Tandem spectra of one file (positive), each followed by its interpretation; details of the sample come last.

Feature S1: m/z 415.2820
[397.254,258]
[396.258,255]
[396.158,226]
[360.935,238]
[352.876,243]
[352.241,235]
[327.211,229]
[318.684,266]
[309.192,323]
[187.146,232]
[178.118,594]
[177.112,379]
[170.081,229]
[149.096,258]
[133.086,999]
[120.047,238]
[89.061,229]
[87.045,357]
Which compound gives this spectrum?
Fragments with one fitting formula: 89.061 C4H9O2+, 87.045 C4H7O2+. Often a marker: 89.061 (polyethylene glycol unit); isomers are possible. No formula scored well. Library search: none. Eluted at 192 s.

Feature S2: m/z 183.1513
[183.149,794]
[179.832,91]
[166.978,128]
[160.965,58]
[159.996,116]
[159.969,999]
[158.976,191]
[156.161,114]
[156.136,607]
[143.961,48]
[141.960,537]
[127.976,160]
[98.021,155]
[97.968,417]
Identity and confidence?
Best ion formula, uncertain: C10H19N2O+. This scan alone may not settle the call. Much of the strong signal is not assigned to this ion. Eluted at 200 s.

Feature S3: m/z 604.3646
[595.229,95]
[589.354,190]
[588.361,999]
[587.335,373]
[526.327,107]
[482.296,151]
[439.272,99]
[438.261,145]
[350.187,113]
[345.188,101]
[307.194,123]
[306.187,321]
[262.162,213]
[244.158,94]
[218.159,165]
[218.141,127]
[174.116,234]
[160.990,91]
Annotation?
Neutral losses: NH3 to 587.335. No formula scored well. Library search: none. Eluted at 170 s.

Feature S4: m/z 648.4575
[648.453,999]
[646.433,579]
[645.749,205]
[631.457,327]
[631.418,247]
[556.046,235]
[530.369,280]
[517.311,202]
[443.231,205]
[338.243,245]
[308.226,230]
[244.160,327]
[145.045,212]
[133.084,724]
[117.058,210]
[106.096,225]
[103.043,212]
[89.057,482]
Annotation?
Fragments with one fitting formula: 106.096 C3H12N3O+. No formula scored well. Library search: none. Eluted at 241 s.

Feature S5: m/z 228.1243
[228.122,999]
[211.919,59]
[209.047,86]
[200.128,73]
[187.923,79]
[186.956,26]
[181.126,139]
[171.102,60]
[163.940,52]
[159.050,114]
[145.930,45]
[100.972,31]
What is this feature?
Best ion formula, uncertain: C11H18NO4+. This scan alone may not settle the call. Eluted at 188 s.

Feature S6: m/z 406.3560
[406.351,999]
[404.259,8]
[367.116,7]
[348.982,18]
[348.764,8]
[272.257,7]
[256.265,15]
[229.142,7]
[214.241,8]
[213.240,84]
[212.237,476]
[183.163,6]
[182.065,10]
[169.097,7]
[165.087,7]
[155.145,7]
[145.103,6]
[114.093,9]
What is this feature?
Formula candidates: C22H48NO5+ (44% of fragment height). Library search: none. Eluted at 298 s.

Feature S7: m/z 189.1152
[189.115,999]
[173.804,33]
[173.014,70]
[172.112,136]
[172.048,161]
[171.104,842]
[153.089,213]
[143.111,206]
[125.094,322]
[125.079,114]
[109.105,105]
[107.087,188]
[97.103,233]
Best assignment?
Neutral losses: H2O to 171.104, CH2O2 to 143.111. No formula scored well. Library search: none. Eluted at 189 s.

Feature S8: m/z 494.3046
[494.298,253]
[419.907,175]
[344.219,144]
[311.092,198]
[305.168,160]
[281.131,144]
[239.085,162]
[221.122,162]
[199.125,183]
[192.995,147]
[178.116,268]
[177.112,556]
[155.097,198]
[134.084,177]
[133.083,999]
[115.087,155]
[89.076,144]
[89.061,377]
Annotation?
Fragments with one fitting formula: 115.087 C5H11N2O+, 89.061 C4H9O2+. Often a marker: 89.061 (polyethylene glycol unit); isomers are possible. No formula scored well. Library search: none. Eluted at 207 s.

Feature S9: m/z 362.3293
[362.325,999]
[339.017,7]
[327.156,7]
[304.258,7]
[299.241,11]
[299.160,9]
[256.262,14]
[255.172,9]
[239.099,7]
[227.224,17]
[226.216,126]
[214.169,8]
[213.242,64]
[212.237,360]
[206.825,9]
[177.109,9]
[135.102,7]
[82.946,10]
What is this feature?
[M+H]+ of C20H43NO4; a weak lead is 2-[2-[2-[2-(dodecylamino)ethoxy]ethoxy]ethoxy]ethanol, CCCCCCCCCCCCNCCOCCOCCOCCO or something close to it. Eluted at 295 s.
Peak assignments: 212.237: C14H30N+; 362.325: C20H44NO4+ precursor
Candidates for C20H43NO4 [M+H]+, with the chance of each: 2-[2-[2-[2-(dodecylamino)ethoxy]ethoxy]ethoxy]ethanol, CCCCCCCCCCCCNCCOCCOCCOCCO, p=0.69; none of these, p=0.31

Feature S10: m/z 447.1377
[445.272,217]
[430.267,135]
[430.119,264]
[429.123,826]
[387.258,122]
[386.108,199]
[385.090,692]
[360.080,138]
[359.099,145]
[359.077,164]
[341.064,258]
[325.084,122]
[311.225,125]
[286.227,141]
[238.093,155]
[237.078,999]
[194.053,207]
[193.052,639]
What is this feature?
Formula candidates: C19H24N2NaO9+ (72% of fragment height). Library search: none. Eluted at 252 s.

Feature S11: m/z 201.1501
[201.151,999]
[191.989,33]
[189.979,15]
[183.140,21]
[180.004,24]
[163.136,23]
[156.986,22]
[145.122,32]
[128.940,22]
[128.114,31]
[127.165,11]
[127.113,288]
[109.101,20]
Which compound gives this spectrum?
Formula candidates: C11H21O3+ (39% of fragment height). The first would be C11H20O3 as [M+H]+. Under C11H21O3+: peaks explained: 145.122 C8H17O2+, 127.113 C8H15O+, 109.101 C8H13+. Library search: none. Eluted at 255 s.

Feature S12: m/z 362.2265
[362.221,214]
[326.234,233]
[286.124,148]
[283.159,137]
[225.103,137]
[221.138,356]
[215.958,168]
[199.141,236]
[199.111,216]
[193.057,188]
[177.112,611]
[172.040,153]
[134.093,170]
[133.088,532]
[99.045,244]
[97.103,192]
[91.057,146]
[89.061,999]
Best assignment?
Fragments with one fitting formula: 97.103 C7H13+, 89.061 C4H9O2+. Often a marker: 89.061 (polyethylene glycol unit); isomers are possible. No formula scored well. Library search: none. Eluted at 190 s.

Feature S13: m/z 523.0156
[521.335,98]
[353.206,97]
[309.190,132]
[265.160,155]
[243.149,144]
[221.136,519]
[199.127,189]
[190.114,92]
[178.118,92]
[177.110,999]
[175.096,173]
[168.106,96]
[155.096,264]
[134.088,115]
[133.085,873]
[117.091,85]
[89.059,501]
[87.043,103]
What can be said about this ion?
Fragments with one fitting formula: 89.059 C4H9O2+, 87.043 C4H7O2+. Often a marker: 89.059 (polyethylene glycol unit); isomers are possible. No formula scored well. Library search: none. Eluted at 229 s.

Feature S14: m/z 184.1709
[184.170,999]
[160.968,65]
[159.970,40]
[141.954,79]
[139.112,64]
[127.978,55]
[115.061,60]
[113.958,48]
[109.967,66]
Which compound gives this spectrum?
Best ion formula, uncertain: C11H22NO+. Possibly formed in the source. Eluted at 196 s.

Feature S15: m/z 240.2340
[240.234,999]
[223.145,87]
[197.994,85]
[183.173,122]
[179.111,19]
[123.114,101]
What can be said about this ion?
Best ion formula, uncertain: C15H30NO+. Possibly formed in the source. Eluted at 279 s.

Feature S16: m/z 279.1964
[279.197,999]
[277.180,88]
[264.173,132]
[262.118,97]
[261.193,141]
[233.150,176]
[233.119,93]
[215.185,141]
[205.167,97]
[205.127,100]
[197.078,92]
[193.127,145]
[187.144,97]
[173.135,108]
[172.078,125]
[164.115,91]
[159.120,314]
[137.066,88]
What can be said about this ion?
Best ion formula, uncertain: C17H27O3+. This scan alone may not settle the call. Eluted at 281 s.

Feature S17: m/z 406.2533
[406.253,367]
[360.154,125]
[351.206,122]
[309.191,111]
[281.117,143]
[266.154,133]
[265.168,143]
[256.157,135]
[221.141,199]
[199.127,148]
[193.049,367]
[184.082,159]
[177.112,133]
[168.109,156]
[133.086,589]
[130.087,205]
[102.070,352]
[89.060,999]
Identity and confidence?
Fragments with one fitting formula: 89.060 C4H9O2+. Often a marker: 89.060 (polyethylene glycol unit); isomers are possible. No formula scored well. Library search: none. Eluted at 196 s.

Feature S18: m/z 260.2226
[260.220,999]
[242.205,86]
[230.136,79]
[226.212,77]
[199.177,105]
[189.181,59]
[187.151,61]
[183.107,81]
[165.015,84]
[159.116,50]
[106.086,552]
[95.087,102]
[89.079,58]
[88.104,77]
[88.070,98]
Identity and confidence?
The ion is C14H30NO3+. This scan alone may not settle the call. Eluted at 270 s.

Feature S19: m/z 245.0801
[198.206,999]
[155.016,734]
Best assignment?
Best ion formula, uncertain: C12H14NaO4+. This ion alone may not settle the call. Eluted at 284 s.

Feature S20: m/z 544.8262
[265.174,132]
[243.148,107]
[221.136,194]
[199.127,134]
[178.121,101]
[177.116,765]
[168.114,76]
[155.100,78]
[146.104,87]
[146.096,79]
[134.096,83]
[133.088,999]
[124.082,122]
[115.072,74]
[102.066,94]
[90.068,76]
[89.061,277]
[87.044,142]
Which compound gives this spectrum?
Fragments with one fitting formula: 89.061 C4H9O2+, 87.044 C4H7O2+. Often a marker: 89.061 (polyethylene glycol unit); isomers are possible. No formula scored well. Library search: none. Eluted at 244 s.

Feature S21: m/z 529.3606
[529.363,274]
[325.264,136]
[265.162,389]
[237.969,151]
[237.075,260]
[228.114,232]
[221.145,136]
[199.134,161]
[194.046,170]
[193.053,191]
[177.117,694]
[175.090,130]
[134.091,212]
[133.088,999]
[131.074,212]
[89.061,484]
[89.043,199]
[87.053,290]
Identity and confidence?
Fragments with one fitting formula: 89.061 C4H9O2+. Often a marker: 89.061 (polyethylene glycol unit); isomers are possible. No formula scored well. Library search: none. Eluted at 251 s.

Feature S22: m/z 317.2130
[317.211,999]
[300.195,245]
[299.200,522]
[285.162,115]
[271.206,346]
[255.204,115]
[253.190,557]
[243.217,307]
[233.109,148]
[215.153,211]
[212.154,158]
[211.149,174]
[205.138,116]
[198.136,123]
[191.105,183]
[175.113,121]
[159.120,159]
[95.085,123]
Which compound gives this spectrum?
Best ion formula, uncertain: C20H29O3+. Eluted at 270 s.

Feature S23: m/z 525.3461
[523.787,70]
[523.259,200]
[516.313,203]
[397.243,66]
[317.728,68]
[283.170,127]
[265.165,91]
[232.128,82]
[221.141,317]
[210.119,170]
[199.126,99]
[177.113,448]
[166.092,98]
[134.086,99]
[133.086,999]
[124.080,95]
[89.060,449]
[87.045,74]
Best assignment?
Fragments with one fitting formula: 89.060 C4H9O2+, 87.045 C4H7O2+. Often a marker: 89.060 (polyethylene glycol unit); isomers are possible. No formula scored well. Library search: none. Eluted at 208 s.

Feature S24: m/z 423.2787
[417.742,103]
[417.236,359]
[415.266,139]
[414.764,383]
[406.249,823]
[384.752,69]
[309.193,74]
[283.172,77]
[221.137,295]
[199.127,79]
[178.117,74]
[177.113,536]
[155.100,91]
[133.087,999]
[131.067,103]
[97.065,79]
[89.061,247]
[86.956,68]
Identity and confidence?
Neutral losses: NH3 to 406.249. Fragments with one fitting formula: 89.061 C4H9O2+. Often a marker: 89.061 (polyethylene glycol unit); isomers are possible. No formula scored well. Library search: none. Eluted at 196 s.

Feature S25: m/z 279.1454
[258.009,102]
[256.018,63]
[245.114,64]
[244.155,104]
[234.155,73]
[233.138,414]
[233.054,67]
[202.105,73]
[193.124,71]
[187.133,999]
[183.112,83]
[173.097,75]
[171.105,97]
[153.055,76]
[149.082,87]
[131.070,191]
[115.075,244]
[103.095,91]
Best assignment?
Neutral losses: CH2O2 to 233.138. Formula candidates: C13H19N4O3+ (73% of fragment height); C12H23O7+ (53% of fragment height). The first would be C13H18N4O3 as [M+H]+. Under C13H19N4O3+: fragment formulas: 233.138 C12H17N4O+, 183.112 C9H15N2O2+, 153.055 C8H9O3+, 149.082 C7H9N4+, 131.070 C6H11O3+, 115.075 C6H11O2+. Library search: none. Eluted at 185 s.

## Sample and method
Organism: Homo sapiens
Acquired on: maXis
Preparation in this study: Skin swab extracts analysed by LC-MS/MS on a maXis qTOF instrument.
Sample metadata: material: skin swab extract
Title: skin swabs
